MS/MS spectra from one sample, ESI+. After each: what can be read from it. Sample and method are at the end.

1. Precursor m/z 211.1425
92.058 (10), 94.070 (9), 97.988 (8), 99.960 (8), 101.950 (14), 103.053 (35, C8H7+), 118.062 (9), 120.080 (100, C8H10N+), 121.081 (21), 125.984 (11), 131.045 (8), 140.050 (8), 164.084 (8), 166.086 (42, C9H12NO2+), 167.087 (10), 169.037 (8), 175.117 (9), 184.119 (8), 185.071 (11), 190.094 (9), 192.138 (9), 211.139 (20)
Interpretation: [M+H]+ of C11H18N2O2; a weak lead is Cyclo(proline-leucine), CC(C)CC1NC(=O)C2CCCN2C1=O or something close to it. A better scan would help confirm this. Estimated probability 0.68. RT 3.0 min.
Structure candidates for C11H18N2O2 [M+H]+, most likely first: Cyclo(proline-leucine), CC(C)CC1NC(=O)C2CCCN2C1=O, p=0.36; not listed, p=0.64

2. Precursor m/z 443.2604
107.056 (2), 203.102 (4), 226.115 (2), 233.085 (3), 233.125 (100), 234.126 (18), 251.134 (24, C11H20N2NaO3+), 335.944 (2), 344.686 (2), 348.107 (3), 375.140 (4), 387.189 (2)
Interpretation: Composition C22H36N4NaO4+; not identified further. A better scan would help confirm this. Estimated probability 0.92. RT 3.4 min.

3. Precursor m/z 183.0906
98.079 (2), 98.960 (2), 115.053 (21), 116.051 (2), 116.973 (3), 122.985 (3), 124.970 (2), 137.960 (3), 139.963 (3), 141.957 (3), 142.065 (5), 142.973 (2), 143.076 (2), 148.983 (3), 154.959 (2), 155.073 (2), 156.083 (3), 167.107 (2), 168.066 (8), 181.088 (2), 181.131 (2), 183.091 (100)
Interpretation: Composition C12H11N2+; not identified further. A better scan would help confirm this. RT 3.4 min.

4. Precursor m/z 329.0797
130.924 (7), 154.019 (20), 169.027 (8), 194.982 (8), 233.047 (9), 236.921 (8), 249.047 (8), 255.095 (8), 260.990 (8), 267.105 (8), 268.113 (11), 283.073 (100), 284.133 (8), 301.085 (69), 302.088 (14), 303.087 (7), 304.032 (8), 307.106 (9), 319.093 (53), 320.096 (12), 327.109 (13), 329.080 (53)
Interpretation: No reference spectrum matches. No confident formula. Losses from the precursor: CO to 301.085, CH2O2 to 283.073. RT 3.8 min.

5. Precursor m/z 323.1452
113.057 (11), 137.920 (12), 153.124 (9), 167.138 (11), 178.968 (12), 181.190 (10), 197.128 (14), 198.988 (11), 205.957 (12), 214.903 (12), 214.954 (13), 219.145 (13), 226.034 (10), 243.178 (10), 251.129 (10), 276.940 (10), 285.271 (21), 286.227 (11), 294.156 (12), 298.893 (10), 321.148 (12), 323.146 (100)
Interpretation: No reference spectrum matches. No confident formula. Losses from the precursor: HPO3 to 243.178. RT 7.3 min.

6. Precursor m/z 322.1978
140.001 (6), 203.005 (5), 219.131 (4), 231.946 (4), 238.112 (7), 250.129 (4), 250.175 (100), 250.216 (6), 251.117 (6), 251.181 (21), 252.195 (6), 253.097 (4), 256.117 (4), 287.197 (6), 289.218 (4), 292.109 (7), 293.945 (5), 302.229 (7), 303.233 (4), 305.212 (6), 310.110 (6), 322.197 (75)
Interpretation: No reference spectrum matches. Ranked ion formulas (unconfirmed): C15H33NO2PS+ 0.18. RT 7.8 min.

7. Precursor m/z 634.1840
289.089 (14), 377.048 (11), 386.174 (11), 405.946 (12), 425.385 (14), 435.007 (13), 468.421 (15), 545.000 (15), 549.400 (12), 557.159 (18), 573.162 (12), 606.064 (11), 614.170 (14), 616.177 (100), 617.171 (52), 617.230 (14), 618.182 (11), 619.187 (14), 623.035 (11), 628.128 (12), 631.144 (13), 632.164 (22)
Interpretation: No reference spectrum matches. Ranked ion formulas (unconfirmed): C35H28N3O9+ 0.24. Losses from the precursor: HF to 614.170. RT 7.8 min.

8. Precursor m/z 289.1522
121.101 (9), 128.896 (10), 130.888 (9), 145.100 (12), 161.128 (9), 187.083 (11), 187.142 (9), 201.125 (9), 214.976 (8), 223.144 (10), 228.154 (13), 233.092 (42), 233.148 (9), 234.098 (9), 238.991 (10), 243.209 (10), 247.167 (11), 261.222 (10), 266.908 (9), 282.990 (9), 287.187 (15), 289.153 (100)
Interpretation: Ion formula probably C12H27NaO4P+. A better scan would help confirm this. RT 8.9 min.

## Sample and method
Organism: Streptococcus vestibularis
Acquired on: maXis
Material: biofilm extract
Data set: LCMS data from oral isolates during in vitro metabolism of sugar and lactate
